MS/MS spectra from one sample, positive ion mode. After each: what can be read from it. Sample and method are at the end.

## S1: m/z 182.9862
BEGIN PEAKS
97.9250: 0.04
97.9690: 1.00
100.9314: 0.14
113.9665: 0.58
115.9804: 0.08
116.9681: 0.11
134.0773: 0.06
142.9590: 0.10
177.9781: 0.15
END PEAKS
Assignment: Reads as inorganic or metal-containing ion. RT 13.2 min.

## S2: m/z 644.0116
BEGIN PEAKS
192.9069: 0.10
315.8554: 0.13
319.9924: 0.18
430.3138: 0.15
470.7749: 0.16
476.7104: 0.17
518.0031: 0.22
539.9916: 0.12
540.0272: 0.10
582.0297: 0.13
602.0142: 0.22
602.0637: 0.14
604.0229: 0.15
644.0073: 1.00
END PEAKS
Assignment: Tentative composition C23H19BrN9O5S2+. RT 13.0 min.
Peak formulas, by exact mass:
192.9069 C3H2BrN2OS+
540.0272 C22H19BrN7OS2+
582.0297 C22H17BrN9O4S+ loss of CH2OS
644.0073 C23H19BrN9O5S2+ (precursor)

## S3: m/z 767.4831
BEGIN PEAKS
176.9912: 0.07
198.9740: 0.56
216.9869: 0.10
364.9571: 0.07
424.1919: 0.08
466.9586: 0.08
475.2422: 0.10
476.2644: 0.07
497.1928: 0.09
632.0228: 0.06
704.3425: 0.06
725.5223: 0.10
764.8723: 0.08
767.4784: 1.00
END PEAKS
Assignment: Tentative composition C40H73NaO10P+. A better scan would help confirm this. RT 12.1 min.

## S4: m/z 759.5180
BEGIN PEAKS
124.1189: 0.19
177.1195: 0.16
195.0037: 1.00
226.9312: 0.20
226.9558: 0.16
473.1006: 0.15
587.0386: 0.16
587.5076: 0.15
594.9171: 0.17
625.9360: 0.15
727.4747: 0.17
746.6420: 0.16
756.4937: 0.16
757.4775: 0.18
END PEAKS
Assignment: Tentative composition C39H77NaO10P+. A better scan would help confirm this. RT 12.0 min.

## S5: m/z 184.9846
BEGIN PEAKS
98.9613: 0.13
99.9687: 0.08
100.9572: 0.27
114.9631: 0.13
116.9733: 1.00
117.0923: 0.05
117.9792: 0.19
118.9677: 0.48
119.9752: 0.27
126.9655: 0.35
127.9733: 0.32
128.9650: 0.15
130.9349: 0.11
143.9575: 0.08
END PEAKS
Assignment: Reads as inorganic or metal-containing ion. RT 11.9 min.

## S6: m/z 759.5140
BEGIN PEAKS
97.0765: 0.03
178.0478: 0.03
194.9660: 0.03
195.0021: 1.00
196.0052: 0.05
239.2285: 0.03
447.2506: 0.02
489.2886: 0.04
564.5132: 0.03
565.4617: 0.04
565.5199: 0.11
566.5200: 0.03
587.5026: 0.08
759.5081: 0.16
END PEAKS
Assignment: Tentative composition C39H77NaO10P+. RT 12.2 min.
Peak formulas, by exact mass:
195.0021 C3H9NaO6P+
759.5081 C39H77NaO10P+ (precursor)

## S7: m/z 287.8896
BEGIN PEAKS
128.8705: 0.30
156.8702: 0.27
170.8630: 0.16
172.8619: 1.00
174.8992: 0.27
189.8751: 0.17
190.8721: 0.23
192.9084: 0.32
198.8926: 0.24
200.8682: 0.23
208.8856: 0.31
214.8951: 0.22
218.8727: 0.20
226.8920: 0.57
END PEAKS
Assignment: Tentative composition C4H5Cl2KNO5S+. A better scan would help confirm this. RT 12.5 min.

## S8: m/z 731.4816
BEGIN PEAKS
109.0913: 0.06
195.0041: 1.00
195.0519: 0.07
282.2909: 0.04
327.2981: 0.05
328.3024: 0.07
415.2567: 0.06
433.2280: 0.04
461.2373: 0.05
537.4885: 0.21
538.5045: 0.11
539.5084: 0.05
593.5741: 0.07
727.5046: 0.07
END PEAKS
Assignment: Tentative composition C37H73NaO10P+. RT 12.2 min.
Peak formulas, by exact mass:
433.2280 C19H39NaO7P+

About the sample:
MS platform: maXis
Study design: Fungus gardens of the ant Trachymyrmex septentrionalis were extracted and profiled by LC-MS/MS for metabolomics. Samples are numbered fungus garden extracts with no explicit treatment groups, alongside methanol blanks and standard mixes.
Run type: blank
Method: C18 UHPLC, maXis Q-TOF ESI
Project: 20180213 NSF FGA metadata MassIVE
